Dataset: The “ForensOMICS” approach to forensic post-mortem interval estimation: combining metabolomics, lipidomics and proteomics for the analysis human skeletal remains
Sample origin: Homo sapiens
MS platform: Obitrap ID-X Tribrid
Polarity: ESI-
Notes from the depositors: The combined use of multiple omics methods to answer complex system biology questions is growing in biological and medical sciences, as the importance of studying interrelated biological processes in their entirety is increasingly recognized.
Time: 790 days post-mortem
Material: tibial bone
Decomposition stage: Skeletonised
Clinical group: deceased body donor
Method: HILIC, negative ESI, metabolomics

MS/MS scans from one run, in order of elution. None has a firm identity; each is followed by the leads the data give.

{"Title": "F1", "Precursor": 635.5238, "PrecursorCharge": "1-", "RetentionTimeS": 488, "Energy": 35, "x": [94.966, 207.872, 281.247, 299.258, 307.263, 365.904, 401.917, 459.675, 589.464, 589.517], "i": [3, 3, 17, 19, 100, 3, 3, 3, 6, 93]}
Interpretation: Tentative composition C39H71O6-. Likely class: Fatty Acyls. This ion alone may not settle the call.
Fragment ions: m/z 281.247 C18H33O2-; m/z 299.258 C18H35O3-; m/z 307.263 C20H35O2-; m/z 589.517 C38H69O4- (CH2O2 lost)

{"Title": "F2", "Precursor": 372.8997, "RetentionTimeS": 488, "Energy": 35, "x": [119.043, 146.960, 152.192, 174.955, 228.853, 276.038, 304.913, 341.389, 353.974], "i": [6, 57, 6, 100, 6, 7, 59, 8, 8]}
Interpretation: Reads as inorganic or metal-containing ion.

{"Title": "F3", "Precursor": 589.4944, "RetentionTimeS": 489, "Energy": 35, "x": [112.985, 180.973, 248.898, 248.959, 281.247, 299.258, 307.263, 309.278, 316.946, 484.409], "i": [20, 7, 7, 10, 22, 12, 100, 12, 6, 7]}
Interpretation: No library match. Candidate ion formulas, none certain: C34H70O5P- (55% of fragment height). The spectrum may be mixed.

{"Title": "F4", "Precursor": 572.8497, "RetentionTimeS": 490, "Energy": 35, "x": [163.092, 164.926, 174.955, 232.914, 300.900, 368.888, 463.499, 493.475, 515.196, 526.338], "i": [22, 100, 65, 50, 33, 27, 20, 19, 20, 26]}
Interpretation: Reads as inorganic or metal-containing ion.

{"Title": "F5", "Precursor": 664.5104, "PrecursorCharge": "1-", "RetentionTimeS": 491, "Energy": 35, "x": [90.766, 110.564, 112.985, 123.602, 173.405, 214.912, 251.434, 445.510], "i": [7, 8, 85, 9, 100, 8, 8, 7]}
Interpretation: Tentative composition C37H71NNaO7-. This ion alone may not settle the call. Some main peaks are unassigned, so the spectrum may be mixed.

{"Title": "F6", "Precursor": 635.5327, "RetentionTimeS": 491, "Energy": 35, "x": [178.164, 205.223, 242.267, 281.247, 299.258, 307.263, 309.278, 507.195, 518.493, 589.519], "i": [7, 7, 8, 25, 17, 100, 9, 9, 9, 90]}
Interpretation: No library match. Candidate ion formulas, none certain: C38H71N2O5- (72% of fragment height).

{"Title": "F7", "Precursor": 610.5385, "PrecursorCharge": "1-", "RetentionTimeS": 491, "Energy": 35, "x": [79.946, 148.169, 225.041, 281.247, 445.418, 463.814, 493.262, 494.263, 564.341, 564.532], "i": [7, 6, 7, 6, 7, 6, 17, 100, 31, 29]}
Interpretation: Tentative composition C37H72NO5-. This scan alone may not settle the call. Some main peaks are unassigned, so the spectrum may be mixed.

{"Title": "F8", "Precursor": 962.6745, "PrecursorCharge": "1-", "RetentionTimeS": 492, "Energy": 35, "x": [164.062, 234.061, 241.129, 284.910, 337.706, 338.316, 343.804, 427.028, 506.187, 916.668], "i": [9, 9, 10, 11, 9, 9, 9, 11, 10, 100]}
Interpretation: Tentative composition C51H96NO15-. This scan alone may not settle the call.
Fragment ions: m/z 234.061 C8H12NO7-; m/z 241.129 C9H21O7-; m/z 916.668 C50H94NO13- (CH2O2 lost)

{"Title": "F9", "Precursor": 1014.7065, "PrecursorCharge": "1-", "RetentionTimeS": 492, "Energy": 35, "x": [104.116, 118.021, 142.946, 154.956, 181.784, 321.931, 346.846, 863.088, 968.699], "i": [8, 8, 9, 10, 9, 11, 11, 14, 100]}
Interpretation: Tentative composition C59H101NO10P-. This scan alone may not settle the call.
Fragment ions: m/z 968.699 C58H99NO8P- (CH2O2 lost)

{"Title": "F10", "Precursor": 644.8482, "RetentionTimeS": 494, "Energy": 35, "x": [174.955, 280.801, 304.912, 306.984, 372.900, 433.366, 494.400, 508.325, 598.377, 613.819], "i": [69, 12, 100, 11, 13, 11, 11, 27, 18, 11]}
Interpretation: Reads as inorganic or metal-containing ion.

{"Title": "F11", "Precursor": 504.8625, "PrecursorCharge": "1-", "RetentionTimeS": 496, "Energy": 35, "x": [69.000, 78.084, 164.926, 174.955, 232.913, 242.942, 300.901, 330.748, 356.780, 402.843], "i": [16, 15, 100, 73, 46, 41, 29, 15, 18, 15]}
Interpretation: Reads as inorganic or metal-containing ion.

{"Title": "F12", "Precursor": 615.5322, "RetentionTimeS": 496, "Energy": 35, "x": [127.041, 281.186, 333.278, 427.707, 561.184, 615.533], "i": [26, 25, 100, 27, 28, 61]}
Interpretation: Ion C40H71O4-, likely [M-H]- of C40H72O4; structure open.
Candidates for C40H72O4 [M-H]-, with the chance of each: 18% CCC=CCC=CCC=CCCCCCCCCCCCC(=O)OC(CCCCCCCCCCCCCCC)CC(=O)O; 7% CCC=CCC=CCC=CCCCCCCCCCCCC(=O)OC(CCCCCCCCC)CCCCCCCC(=O)O; 7% CCC=CCC=CCC=CCCCCCCCCCCCC(=O)OC(CCCCCCC)CCCCCCCCCC(=O)O; 6% CCC=CCC=CCC=CCCCCCCCCCCCC(=O)OC(CCCCCCCCCC)CCCCCCC(=O)O; 5% CCC=CCC=CCC=CCCCCCCCCCCCC(=O)OC(CCCCC)CCCCCCCCCCCC(=O)O; 57% other
Fragment ions: m/z 127.041 C6H7O3-; m/z 333.278 C22H37O2-; m/z 615.533 C40H71O4- precursor

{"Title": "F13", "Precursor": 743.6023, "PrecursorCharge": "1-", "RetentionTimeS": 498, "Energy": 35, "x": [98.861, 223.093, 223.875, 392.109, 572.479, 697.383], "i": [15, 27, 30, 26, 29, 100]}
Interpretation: Tentative composition C42H84N2O6P-. This ion alone may not settle the call. Some main peaks are unassigned, so the spectrum may be mixed.

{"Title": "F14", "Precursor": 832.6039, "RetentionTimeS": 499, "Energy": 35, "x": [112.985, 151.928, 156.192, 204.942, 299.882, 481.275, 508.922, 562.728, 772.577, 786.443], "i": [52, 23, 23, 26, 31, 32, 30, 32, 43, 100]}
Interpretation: The ion is C45H87NO10P-. This scan alone may not settle the call. Some main peaks are unassigned, so the spectrum may be mixed. The spectrum may be mixed.

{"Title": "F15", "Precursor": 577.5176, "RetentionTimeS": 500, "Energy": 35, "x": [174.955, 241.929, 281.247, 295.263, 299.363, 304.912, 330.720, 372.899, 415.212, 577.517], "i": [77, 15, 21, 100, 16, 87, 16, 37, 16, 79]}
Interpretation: Tentative composition C37H69O4-. Some main peaks are unassigned, so the spectrum may be mixed.

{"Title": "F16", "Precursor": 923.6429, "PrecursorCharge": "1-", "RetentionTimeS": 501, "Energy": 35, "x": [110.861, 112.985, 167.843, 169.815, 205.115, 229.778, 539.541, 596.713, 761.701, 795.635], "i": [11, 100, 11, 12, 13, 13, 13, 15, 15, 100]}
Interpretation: Tentative composition C49H93N2NaO10P-. This ion alone may not settle the call.
Fragment ions: m/z 112.985 C2H2NaO4-

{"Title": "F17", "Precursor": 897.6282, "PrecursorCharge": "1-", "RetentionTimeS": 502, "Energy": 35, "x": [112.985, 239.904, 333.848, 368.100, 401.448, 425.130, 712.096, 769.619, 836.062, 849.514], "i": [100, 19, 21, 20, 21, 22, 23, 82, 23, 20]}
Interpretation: Tentative composition C47H91N2NaO10P-. This ion alone may not settle the call.
Fragment ions: m/z 112.985 C2H2NaO4-

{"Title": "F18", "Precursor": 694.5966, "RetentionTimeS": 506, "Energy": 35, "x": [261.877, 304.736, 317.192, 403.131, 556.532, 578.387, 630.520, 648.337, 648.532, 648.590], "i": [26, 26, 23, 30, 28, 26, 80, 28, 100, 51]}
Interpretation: Tentative composition C42H80NO6-.
Fragment ions: m/z 556.532 C34H70NO4-; m/z 648.590 C41H78NO4- (CH2O2 lost)

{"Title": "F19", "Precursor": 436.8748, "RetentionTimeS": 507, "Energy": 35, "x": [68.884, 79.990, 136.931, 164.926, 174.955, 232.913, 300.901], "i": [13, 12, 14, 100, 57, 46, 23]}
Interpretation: Reads as inorganic or metal-containing ion.

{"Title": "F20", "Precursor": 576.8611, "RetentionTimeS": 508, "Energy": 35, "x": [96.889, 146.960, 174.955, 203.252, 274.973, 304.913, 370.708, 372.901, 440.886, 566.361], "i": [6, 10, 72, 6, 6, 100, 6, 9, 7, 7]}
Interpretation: Reads as inorganic or metal-containing ion.

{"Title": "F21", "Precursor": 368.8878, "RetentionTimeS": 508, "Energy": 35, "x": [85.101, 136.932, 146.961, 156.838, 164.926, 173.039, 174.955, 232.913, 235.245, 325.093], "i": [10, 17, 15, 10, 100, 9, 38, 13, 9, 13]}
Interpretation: Reads as inorganic or metal-containing ion. The spectrum may be mixed.

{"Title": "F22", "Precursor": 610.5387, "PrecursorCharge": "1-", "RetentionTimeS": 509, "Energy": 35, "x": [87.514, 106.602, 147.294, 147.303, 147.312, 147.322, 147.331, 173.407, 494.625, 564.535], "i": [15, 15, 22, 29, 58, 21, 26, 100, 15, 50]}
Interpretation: Tentative composition C37H72NO5-. Some main peaks are unassigned, so the spectrum may be mixed.

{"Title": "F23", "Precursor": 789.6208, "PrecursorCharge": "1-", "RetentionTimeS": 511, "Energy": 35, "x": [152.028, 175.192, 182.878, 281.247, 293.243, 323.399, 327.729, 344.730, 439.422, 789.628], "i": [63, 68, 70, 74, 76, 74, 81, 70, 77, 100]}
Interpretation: The ion is C48H85O8-. This scan alone may not settle the call. Some main peaks are unassigned, so the spectrum may be mixed.

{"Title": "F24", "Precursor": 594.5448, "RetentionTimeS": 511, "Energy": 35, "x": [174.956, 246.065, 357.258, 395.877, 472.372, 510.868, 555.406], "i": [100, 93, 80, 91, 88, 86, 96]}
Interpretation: The ion is C37H72NO4-. This ion alone may not settle the call. Some main peaks are unassigned, so the spectrum may be mixed.

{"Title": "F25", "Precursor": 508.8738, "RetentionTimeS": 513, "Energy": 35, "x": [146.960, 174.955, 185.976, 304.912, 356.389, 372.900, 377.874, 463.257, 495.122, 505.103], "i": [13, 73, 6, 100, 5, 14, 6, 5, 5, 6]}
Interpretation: Reads as inorganic or metal-containing ion. The spectrum may be mixed.

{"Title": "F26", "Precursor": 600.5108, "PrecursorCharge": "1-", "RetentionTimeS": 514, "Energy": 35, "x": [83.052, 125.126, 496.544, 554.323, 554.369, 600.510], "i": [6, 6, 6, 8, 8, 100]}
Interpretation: Tentative composition C36H71ClNO3-. This ion alone may not settle the call.

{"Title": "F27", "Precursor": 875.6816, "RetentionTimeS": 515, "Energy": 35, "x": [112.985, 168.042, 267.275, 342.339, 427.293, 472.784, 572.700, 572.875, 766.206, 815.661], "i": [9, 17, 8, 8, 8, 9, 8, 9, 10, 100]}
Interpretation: Tentatively the lipid SM 42:1;O3 (C47H95N2O7P, [M+HCOO]-).
Fragment ions: m/z 168.042 C4H11NO4P-; m/z 342.339 C21H44NO2-; m/z 815.661 C46H92N2O7P- (C2H4O2 lost)

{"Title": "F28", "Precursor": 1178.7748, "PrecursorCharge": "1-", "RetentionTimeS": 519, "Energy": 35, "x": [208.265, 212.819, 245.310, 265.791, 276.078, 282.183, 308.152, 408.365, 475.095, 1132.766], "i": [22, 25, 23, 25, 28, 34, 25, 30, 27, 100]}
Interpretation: Ion C61H112NO20-, likely [M+HCOO]- of C60H111NO18; structure open. Likely class: Sphingolipids. This scan alone may not settle the call.
Candidates for C60H111NO18 [M+HCOO]-, with the chance of each: 10% CCCCCCCCC=CCCCCCCCCCCCCCC(=O)NC(COC1OC(CO)C(OC2OC(CO)C(OC3OC(CO)C(O)C(O)C3O)C(O)C2O)C(O)C1O)C(O)C=CCCCCCCCCCCCCC; 5% CCCCCCCC=CCCCCCCCC(=O)NC(COC1OC(CO)C(OC2OC(CO)C(OC3OC(CO)C(O)C(O)C3O)C(O)C2O)C(O)C1O)C(O)C=CCCCCCCCCCCCCCCCCCCCC; 4% CCCCCCCCCC=CCCCCCCCC(=O)NC(COC1OC(CO)C(OC2OC(CO)C(OC3OC(CO)C(O)C(O)C3O)C(O)C2O)C(O)C1O)C(O)C=CCCCCCCCCCCCCCCCCCC; 4% CCCCCCCCC=CCCCCCCCC(=O)NC(COC1OC(CO)C(OC2OC(CO)C(OC3OC(CO)C(O)C(O)C3O)C(O)C2O)C(O)C1O)C(O)C=CCCCCCCCCCCCCCCCCCCC; 3% CCCCCCCCC=CCCCCCCCCCC(=O)NC(COC1OC(CO)C(OC2OC(CO)C(OC3OC(CO)C(O)C(O)C3O)C(O)C2O)C(O)C1O)C(O)C=CCCCCCCCCCCCCCCCCC; 74% other
Fragment ions: m/z 308.152 C16H22NO5-; m/z 408.365 C29H46N-; m/z 1132.766 C60H110NO18- (CH2O2 lost)

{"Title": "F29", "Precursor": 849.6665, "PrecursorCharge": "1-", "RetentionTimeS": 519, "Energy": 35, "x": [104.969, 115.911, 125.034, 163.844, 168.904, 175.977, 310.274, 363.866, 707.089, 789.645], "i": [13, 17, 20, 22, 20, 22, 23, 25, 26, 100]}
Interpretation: Tentative composition C46H94N2O9P-. This scan alone may not settle the call.

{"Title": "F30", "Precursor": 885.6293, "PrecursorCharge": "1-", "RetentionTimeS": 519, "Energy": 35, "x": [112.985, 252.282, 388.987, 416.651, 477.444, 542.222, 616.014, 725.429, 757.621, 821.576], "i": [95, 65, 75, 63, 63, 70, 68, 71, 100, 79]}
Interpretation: Tentative composition C46H91N2NaO10P-. This ion alone may not settle the call. Some main peaks are unassigned, so the spectrum may be mixed.

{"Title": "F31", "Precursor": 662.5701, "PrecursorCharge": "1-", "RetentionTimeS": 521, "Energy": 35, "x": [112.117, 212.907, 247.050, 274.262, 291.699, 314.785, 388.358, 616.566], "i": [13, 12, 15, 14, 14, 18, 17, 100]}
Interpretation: Tentative composition C41H76NO5-.
Fragment ions: m/z 388.358 C26H46NO-; m/z 616.566 C40H74NO3- (CH2O2 lost)

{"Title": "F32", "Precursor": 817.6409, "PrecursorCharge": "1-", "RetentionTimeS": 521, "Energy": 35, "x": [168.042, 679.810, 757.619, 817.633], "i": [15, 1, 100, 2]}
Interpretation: Likely the lipid PE-Cer 41:1;O2 (C43H87N2O6P, [M+CH3COO]-).
Fragment ions: m/z 168.042 C4H11NO4P-; m/z 757.619 C43H86N2O6P- (C2H4O2 lost); m/z 817.633 C45H90N2O8P- precursor

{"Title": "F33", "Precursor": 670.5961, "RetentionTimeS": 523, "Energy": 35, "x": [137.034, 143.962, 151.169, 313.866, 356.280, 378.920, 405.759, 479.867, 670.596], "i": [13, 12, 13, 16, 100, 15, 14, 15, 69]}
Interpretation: Tentatively the lipid Cer 40:0;O5 (C40H81NO6, [M-H]-). This scan alone may not settle the call.
Fragment ions: m/z 356.280 C20H38NO4-; m/z 670.596 C40H80NO6- precursor

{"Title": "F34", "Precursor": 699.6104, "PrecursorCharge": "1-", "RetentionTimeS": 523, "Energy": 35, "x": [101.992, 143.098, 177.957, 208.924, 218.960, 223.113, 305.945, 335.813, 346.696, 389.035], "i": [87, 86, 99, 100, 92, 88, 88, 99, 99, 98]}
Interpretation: Reads as inorganic or metal-containing ion.
